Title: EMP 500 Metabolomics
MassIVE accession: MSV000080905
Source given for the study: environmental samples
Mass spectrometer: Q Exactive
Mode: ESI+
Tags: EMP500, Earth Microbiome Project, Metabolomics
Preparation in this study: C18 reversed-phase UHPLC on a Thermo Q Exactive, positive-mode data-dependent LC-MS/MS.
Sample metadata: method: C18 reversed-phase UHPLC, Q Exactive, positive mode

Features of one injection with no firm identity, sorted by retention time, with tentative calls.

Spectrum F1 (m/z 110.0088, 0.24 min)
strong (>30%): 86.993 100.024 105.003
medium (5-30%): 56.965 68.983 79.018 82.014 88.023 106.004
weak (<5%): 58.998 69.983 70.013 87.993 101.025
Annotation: Likely magnesium adduct ion: MgC3H4NO2+.

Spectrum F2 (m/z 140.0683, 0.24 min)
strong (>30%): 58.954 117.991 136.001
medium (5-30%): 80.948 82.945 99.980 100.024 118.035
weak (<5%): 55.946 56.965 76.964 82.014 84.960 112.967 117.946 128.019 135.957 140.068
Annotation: Ion formula C5H11NNaO2+; adduct and structure open. Another ion of the same compound would help confirm this. Some main peaks are unassigned, so the spectrum may be mixed.

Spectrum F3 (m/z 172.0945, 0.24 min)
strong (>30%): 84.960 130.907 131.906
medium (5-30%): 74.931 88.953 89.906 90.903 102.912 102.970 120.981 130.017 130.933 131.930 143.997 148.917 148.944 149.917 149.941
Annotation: Ion formula probably C6H15NNaO3+. Another ion of the same compound would help confirm this. Some main peaks are unassigned, so the spectrum may be mixed.

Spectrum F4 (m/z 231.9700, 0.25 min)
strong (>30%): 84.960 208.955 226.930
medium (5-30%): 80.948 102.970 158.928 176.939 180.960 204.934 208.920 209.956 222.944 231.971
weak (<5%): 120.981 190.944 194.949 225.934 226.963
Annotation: Reads as inorganic or metal-containing ion. A better scan would help confirm this.

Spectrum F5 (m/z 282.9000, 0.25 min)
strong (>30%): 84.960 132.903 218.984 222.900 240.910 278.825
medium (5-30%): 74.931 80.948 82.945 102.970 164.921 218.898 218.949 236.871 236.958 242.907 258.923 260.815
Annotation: Reads as inorganic or metal-containing ion.

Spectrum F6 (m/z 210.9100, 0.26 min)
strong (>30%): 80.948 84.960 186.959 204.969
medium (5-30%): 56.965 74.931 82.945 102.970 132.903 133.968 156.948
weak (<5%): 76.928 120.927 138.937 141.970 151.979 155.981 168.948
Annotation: Reads as inorganic or metal-containing ion.

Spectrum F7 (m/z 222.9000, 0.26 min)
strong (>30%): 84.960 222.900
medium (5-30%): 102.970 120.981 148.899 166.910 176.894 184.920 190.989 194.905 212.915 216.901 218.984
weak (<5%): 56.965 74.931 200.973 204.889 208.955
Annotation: Reads as inorganic or metal-containing ion.

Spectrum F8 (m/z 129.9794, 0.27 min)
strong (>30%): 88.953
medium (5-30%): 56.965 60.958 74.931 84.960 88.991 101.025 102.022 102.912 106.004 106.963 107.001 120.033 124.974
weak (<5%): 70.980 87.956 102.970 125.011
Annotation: Likely nickel adduct ion: NiC3H6NO+.
